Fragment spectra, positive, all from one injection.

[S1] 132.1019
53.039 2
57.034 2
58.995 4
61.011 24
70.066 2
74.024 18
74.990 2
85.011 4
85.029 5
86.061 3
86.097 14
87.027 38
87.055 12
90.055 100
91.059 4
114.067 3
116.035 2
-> Composition C6H14NO2+; not identified further. A better scan would help confirm this. The spectrum may be mixed. It comes off at 34 s. Collision energy 40.
Peak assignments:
74.024 = C2H4NO2+ loss of C4H10
86.097 = C5H12N+ loss of CH2O2
90.055 = C3H8NO2+ loss of C3H6
Possible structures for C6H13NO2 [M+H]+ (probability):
9% Aminocaproic acid, NCCCCCC(=O)O
3% 4-amino-2-hydroxyhexan-3-one, CCC(N)C(=O)C(C)O
88% something else

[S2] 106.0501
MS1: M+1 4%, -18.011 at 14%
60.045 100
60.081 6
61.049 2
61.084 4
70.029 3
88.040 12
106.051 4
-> [M+H]+ of C3H7NO3, probably SERINE, NC(CO)C(=O)O. Class: Carboxylic acids and derivatives. It comes off at 32 s. Collision energy 40.
Peak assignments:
60.045 = C2H6NO+ loss of CH2O2
88.040 = C3H6NO2+ loss of H2O
106.051 = C3H8NO3+ (precursor)
Possible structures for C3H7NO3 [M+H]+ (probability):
83% SERINE, NC(CO)C(=O)O
17% something else

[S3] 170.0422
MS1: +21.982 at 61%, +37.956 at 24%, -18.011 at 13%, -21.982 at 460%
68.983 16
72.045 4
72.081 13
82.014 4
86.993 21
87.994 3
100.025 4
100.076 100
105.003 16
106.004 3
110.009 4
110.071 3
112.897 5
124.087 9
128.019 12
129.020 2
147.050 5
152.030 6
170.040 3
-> Tentative composition C5H9NNaO4+. Much of the strong signal is not assigned to this ion. It comes off at 33 s. Collision energy 40.

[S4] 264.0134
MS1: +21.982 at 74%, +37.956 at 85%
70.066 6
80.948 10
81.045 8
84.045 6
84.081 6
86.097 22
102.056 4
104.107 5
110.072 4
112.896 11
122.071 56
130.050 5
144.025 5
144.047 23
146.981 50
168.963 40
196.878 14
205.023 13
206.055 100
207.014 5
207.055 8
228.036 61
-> Precursor loses HCl to 228.036. It comes off at 32 s. Collision energy 40.

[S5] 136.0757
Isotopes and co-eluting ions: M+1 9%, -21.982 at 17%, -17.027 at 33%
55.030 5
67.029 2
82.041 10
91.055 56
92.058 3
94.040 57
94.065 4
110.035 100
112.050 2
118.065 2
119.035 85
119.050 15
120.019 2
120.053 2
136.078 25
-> Composition C8H10NO+; not identified further. May be an in-source fragment. Much of the strong signal is not assigned to this ion. It comes off at 33 s. Collision energy 40.

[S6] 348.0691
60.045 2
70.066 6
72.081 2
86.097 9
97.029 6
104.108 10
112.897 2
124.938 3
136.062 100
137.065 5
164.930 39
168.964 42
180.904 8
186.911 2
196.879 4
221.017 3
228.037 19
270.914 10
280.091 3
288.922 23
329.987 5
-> Tentative composition C10H15N5O7P+. The spectrum may be mixed. It comes off at 32 s. Collision energy 40.

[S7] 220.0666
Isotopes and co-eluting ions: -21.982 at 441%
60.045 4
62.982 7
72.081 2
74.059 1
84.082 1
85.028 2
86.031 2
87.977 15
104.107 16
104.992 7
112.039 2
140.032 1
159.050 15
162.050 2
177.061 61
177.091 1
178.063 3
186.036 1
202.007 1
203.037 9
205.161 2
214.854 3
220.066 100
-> Precursor loses HNCO to 177.061. It comes off at 34 s. Collision energy 40.

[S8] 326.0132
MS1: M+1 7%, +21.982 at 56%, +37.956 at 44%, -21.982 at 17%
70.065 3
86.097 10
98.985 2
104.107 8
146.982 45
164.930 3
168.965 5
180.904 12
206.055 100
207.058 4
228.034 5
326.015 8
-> Low-mass fragments fit 104.107 C5H14NO+, 86.097 C5H12N+. It comes off at 33 s. Collision energy 40.

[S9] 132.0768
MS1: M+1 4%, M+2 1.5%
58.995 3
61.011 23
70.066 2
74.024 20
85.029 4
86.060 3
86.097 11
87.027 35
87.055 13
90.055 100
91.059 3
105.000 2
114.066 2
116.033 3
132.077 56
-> [M+H]+ of C4H9N3O2; best candidate, uncertain: Creatine, CN(CC(=O)O)C(=N)N. Class: Carboxylic acids and derivatives. It comes off at 34 s. Collision energy 40.
Peak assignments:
74.024 = C2H4NO2+ loss of C2H6N2
87.055 = C3H7N2O+ loss of CH3NO
90.055 = C3H8NO2+ loss of CH2N2
132.077 = C4H10N3O2+ (precursor)
Possible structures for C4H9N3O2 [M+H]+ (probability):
61% Creatine, CN(CC(=O)O)C(=N)N
8% 2-carbamimidamidopropanoic acid, CC(NC(=N)N)C(=O)O
31% something else

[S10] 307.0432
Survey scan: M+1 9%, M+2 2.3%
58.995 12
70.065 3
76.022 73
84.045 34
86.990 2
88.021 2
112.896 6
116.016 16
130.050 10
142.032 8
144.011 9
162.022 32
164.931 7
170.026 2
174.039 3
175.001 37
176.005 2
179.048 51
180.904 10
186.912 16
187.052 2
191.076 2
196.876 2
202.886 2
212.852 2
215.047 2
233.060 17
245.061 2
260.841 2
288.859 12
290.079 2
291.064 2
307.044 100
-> Tentative composition C10H12KN4O5+. This ion alone may not settle the call. It comes off at 32 s. Collision energy 40.

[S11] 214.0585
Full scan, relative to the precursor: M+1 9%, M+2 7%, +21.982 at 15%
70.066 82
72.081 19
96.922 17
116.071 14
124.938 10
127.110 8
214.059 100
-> [M+K]+ of C6H13N3O3, probably Citrulline, NC(=O)NCCCC(N)C(=O)O. Class: Carboxylic acids and derivatives. This ion alone may not settle the call. It comes off at 33 s. Collision energy 40.
Peak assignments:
70.066 = C4H8N+
72.081 = C4H10N+
116.071 = C5H10NO2+ from *CCCC(N)C(=O)O
214.059 = C6H13KN3O3+ (precursor)

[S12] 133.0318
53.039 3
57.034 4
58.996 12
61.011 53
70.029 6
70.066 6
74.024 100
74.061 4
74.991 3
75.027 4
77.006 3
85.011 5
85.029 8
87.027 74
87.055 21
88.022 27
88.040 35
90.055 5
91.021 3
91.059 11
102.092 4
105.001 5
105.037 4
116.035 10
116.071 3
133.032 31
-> Composition C5H9O2S+; not identified further. This ion alone may not settle the call. Much of the strong signal is not assigned to this ion. The spectrum may be mixed. It comes off at 33 s. Collision energy 40.

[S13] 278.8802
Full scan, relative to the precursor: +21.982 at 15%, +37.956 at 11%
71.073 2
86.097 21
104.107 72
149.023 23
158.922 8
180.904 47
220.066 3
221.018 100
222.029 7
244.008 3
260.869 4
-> Precursor loses H3PO4 to 180.904. It comes off at 34 s. Collision energy 40.

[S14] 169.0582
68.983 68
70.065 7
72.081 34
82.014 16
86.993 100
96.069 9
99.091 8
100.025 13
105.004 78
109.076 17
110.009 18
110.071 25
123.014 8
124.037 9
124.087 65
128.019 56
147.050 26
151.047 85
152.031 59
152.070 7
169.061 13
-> [M+Na]+ of C5H10N2O3, probably Glutamine, NC(=O)CCC(N)C(=O)O. Class: Carboxylic acids and derivatives. The spectrum may be mixed. It comes off at 32 s. Collision energy 40.
Peak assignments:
70.065 = C4H8N+ loss of CH2NNaO3
72.081 = C4H10N+ loss of CNNaO3
124.037 = C4H7NNaO2+ loss of CH3NO
151.047 = C5H8N2NaO2+ loss of H2O
Possible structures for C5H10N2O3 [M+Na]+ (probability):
74% Glutamine, NC(=O)CCC(N)C(=O)O
26% something else

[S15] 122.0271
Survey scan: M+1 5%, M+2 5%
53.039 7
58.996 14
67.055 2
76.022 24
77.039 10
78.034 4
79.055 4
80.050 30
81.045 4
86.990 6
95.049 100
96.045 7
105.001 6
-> Tentative composition C3H8NO2S+. Much of the strong signal is not assigned to this ion. It comes off at 34 s. Collision energy 40.

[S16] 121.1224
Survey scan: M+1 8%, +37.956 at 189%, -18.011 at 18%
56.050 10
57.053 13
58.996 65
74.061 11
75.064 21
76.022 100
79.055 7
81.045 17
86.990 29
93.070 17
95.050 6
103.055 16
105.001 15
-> No annotation. It comes off at 33 s. Collision energy 40.

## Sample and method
Organism: Homo sapiens
Acquired on: Thermo Q Exactive HF-X Orbitrap
Strain: SNU-668 Erastin-resistant
Material: gastric cancer cells
Method: positive ion mode
Genotype: non-targeting control shRNA
This injection: sample source: NC6; treatment: Control
Project: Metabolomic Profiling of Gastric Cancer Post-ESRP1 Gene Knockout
